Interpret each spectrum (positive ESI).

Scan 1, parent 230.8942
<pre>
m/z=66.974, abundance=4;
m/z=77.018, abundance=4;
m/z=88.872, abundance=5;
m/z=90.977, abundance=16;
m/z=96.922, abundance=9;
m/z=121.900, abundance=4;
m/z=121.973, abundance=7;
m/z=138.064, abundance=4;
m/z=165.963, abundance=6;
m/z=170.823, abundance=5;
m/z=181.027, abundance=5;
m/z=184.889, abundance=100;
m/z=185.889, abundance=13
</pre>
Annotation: Reads as inorganic or metal-containing ion. Estimated probability 0.80. It comes off at 414 s.

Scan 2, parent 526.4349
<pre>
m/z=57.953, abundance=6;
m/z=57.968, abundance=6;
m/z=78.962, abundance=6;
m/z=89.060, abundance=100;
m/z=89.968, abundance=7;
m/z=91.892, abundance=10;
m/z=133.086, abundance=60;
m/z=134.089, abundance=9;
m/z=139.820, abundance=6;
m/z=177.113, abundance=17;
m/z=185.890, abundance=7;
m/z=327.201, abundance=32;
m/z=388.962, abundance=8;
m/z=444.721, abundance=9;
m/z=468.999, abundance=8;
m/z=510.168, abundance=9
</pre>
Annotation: By mass alone: 133.086 C6H13O3+, 89.060 C4H9O2+. Possible markers: 133.086 (polyethylene glycol unit), 89.060 (polyethylene glycol unit). It comes off at 410 s.

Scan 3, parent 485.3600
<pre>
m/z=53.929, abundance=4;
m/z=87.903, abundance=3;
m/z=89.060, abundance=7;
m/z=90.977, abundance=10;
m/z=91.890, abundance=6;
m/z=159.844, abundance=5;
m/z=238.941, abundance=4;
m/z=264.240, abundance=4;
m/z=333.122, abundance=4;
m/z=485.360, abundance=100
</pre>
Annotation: Ion formula C29H50NaO4+; adduct and structure open. This ion alone may not settle the call. It comes off at 409 s.

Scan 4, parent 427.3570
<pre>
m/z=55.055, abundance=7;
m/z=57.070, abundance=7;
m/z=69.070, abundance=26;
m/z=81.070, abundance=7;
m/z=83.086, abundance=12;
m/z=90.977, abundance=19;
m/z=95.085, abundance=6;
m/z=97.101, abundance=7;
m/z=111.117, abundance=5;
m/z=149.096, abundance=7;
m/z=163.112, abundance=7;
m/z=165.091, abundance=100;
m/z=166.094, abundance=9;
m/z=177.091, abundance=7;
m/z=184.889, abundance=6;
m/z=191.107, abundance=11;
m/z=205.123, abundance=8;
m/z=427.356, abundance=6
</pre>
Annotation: Ion C29H47O2+, likely [M+H]+ of C29H46O2; structure open. Likely class: Prenol lipids. Estimated probability 0.82. It comes off at 409 s.
Structure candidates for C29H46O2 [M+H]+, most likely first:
CC(C)=CCCC(C)=CCCC(C)CCCC1(C)CCc2c(C)c(O)c(C)c(C)c2O1 (49%)
not listed (51%)

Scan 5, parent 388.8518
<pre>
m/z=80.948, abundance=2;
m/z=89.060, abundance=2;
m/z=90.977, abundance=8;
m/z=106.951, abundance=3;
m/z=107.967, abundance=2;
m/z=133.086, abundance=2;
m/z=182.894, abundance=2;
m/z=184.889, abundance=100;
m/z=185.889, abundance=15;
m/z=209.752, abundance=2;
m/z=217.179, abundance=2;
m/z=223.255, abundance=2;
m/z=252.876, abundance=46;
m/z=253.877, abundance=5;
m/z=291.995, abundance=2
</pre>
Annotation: Reads as inorganic or metal-containing ion. Estimated probability 0.80. It comes off at 408 s.

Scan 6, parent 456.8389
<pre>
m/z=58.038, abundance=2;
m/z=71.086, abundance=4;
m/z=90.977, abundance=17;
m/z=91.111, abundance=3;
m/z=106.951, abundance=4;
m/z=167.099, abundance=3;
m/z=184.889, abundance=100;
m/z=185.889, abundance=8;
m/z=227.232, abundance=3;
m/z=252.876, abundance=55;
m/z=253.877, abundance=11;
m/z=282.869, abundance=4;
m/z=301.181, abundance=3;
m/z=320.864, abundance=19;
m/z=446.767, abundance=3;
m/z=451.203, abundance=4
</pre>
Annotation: Reads as inorganic or metal-containing ion. Estimated probability 0.80. It comes off at 408 s.

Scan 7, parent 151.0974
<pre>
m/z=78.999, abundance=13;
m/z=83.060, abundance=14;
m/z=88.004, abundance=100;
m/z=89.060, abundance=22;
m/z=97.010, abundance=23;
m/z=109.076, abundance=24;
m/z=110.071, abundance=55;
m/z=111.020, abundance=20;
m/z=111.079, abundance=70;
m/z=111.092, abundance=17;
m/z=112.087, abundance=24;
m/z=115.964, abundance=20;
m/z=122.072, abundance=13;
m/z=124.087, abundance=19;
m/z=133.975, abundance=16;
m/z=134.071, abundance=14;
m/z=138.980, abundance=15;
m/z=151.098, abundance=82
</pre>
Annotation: Precursor loses NH3 to 134.071, HCN to 124.087. Ion formula C7H11N4+; adduct and structure open. Estimated probability 0.96. It comes off at 412 s.

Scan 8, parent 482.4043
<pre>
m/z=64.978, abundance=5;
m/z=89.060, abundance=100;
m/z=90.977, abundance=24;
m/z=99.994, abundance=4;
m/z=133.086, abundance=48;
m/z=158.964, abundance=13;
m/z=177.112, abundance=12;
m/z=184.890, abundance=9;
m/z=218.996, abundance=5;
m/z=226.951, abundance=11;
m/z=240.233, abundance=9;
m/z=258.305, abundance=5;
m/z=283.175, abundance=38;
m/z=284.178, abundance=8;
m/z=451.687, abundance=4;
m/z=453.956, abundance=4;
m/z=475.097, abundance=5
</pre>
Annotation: Ion C25H56NO7+, likely [M+NH4]+ of C25H52O7; structure open. Likely class: Organooxygen compounds. Estimated probability 0.89. It comes off at 412 s.
Structure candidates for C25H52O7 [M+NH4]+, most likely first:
CCCCCCCCCCCCCOCCOCCOCCOCCOCCOCCO (23%)
CCCCCCCCCCCC(C)OCCOCCOCCOCCOCCOCCO (in silico) (9%)
not listed (68%)

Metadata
Sample origin: Homo sapiens
MS platform: Q Exactive
Preparation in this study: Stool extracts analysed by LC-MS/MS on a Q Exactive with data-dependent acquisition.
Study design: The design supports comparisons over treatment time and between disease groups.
This injection: time: week 0; clinical group: ulcerative colitis; material: feces
Data set: Untargeted Metabolomics Samples UCSD
Repository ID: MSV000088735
